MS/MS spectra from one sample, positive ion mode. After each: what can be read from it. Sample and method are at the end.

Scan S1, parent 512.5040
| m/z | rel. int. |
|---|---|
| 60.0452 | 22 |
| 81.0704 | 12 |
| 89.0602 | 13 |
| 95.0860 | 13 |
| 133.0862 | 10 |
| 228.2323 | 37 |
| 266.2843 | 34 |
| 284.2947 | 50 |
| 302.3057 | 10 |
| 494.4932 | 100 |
Tentatively the lipid Cer 32:0;O2 (C32H65NO3, [M+H]+). Estimated probability 0.66. tR 832 s.
Peak formulas, by exact mass: 60.0452 C2H6NO+ | 81.0704 C6H9+ | 95.0860 C7H11+ | 228.2323 C14H30NO+ | 266.2843 C18H36N+ | 284.2947 C18H38NO+ | 302.3057 C18H40NO2+ | 494.4932 C32H64NO2+ (loss of H2O)

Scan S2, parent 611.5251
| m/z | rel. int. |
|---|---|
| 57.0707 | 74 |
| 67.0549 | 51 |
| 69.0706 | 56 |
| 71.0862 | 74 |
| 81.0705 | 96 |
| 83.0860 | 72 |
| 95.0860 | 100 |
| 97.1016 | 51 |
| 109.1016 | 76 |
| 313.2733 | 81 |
Ion formula probably C37H71O6+. Estimated probability 0.57. tR 773 s.
Peak formulas, by exact mass: 57.0707 C4H9+ | 67.0549 C5H7+ | 69.0706 C5H9+ | 71.0862 C5H11+ | 81.0705 C6H9+ | 83.0860 C6H11+ | 95.0860 C7H11+ | 97.1016 C7H13+ | 109.1016 C8H13+

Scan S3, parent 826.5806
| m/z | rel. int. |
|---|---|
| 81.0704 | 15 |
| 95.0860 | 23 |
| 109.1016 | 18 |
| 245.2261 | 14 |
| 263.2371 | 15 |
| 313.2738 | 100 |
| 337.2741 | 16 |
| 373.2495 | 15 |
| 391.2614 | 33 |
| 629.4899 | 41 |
Ion formula probably C42H85NO12P+. Estimated probability 0.59. tR 833 s.
Ranked candidates for C42H81O12P [M+NH4]+: CCCCCCCCCCCCCCCC(=O)OCC(COP(=O)(O)CC1OC(OC)C(O)C(O)C1O)OC(=O)CCCCCCCCCCCCCCC 0.14 | CCCCCCCCCCCCCCCC(=O)OCC(COP(=O)(O)CC1C(O)C(O)C(O)C(O)C1O)OC(=O)CCCCCCCCCCCCCCC 0.04 | CCCCCCCCCCCCCCCC(=O)OCC(COP(C)(=O)OC1C(O)C(O)C(O)C(O)C1O)OC(=O)CCCCCCCCCCCCCCC 0.04 | not listed 0.78
Peak formulas, by exact mass: 81.0704 C6H9+ | 95.0860 C7H11+ | 109.1016 C8H13+ | 245.2261 C18H29+ | 263.2371 C18H31O+ | 313.2738 C19H37O3+ | 337.2741 C21H37O3+ | 391.2614 C20H40O5P+

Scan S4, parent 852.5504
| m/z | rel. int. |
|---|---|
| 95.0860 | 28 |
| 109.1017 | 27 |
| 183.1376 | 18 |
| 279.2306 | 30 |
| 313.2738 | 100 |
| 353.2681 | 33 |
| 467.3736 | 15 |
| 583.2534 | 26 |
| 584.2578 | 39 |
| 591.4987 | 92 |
Low-mass fragments fit 109.1017 C8H13+, 95.0860 C7H11+. tR 965 s.

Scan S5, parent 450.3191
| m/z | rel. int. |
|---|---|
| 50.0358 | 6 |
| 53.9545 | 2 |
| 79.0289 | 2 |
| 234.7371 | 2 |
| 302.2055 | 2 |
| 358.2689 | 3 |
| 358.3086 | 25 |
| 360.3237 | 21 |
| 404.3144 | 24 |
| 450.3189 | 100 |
Ion formula probably C24H45NNaO5+. Estimated probability 0.51. tR 879 s.
Peak formulas, by exact mass: 358.3086 C22H41NNaO+ (loss of C2H4O4) | 360.3237 C22H43NNaO+ (loss of C2H2O4) | 404.3144 C23H43NNaO3+ (loss of CH2O2) | 450.3189 C24H45NNaO5+ precursor

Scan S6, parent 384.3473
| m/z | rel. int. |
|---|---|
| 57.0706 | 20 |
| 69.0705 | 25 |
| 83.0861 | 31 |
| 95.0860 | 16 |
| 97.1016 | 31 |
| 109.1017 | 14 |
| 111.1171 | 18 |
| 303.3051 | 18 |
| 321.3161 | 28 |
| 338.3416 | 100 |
Ion C23H46NO3+, likely [M+H]+ of C23H45NO3; structure open. Estimated probability 0.96. tR 979 s.
Ranked candidates for C23H45NO3 [M+H]+: 23-amino-23-oxotricosanoic acid, NC(=O)CCCCCCCCCCCCCCCCCCCCCC(=O)O 0.14 | not listed 0.86
Peak formulas, by exact mass: 57.0706 C4H9+ | 69.0705 C5H9+ | 83.0861 C6H11+ | 95.0860 C7H11+ | 97.1016 C7H13+ | 109.1017 C8H13+ | 111.1171 C8H15+ | 303.3051 C22H39+ (loss of CH7NO3) | 321.3161 C22H41O+ (loss of CH5NO2)

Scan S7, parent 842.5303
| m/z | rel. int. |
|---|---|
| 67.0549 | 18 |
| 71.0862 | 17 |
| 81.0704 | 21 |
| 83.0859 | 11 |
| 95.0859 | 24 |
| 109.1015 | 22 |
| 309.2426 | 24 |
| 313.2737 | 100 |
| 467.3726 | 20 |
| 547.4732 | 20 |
Low-mass fragments fit 109.1015 C8H13+, 95.0859 C7H11+, 83.0859 C6H11+, 81.0704 C6H9+, 71.0862 C5H11+, 67.0549 C5H7+. tR 889 s.

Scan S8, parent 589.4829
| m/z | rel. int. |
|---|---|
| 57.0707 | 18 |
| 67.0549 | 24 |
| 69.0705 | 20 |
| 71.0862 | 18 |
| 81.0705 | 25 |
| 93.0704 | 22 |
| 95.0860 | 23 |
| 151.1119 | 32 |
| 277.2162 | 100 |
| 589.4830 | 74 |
Ion formula probably C37H65O5+. tR 793 s.
Peak formulas, by exact mass: 57.0707 C4H9+ | 67.0549 C5H7+ | 69.0705 C5H9+ | 71.0862 C5H11+ | 81.0705 C6H9+ | 93.0704 C7H9+ | 95.0860 C7H11+ | 151.1119 C10H15O+ | 277.2162 C18H29O2+ | 589.4830 C37H65O5+ precursor

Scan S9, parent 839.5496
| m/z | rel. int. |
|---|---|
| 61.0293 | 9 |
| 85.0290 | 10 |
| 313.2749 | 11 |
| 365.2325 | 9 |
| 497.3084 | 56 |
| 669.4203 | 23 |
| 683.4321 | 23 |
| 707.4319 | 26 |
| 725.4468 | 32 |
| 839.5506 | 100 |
Low-mass fragments fit 85.0290 C4H5O2+. tR 799 s.

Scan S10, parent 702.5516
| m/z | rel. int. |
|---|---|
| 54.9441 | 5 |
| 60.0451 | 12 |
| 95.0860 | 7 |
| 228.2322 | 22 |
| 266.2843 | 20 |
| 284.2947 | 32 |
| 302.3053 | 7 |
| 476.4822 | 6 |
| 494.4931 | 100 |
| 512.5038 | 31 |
Ion C39H76NO9+, likely [M+H]+ of C39H75NO9; structure open. Class: Sphingolipids. Estimated probability 0.85. tR 828 s.
Peak formulas, by exact mass: 60.0451 C2H6NO+ | 95.0860 C7H11+ | 228.2322 C14H30NO+ | 266.2843 C18H36N+ | 284.2947 C18H38NO+ | 302.3053 C18H40NO2+ | 494.4931 C32H64NO2+ | 512.5038 C32H66NO3+ (loss of C7H10O6)

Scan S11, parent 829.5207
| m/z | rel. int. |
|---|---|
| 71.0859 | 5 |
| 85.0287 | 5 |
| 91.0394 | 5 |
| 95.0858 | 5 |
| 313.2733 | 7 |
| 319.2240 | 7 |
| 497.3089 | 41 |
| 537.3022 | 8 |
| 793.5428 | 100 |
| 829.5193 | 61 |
Low-mass fragments fit 95.0858 C7H11+, 91.0394 C3H7O3+, 71.0859 C5H11+. tR 788 s.

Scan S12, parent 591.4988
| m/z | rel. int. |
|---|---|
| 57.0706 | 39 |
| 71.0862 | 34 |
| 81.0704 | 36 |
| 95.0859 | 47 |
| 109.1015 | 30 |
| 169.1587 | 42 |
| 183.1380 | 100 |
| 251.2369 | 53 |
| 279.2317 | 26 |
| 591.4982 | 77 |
Ion formula probably C37H67O5+. Estimated probability 0.65. tR 815 s.
Peak formulas, by exact mass: 57.0706 C4H9+ | 71.0862 C5H11+ | 81.0704 C6H9+ | 95.0859 C7H11+ | 109.1015 C8H13+ | 169.1587 C11H21O+ | 183.1380 C11H19O2+ | 251.2369 C17H31O+ | 591.4982 C37H67O5+ precursor

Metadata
Source given for the study: environmental samples
Preparation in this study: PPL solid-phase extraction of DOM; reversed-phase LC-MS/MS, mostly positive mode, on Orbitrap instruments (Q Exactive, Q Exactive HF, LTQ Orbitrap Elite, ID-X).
This injection: method: laboratory 7; material: algae extract; extract: PPL solid-phase extraction
Dataset: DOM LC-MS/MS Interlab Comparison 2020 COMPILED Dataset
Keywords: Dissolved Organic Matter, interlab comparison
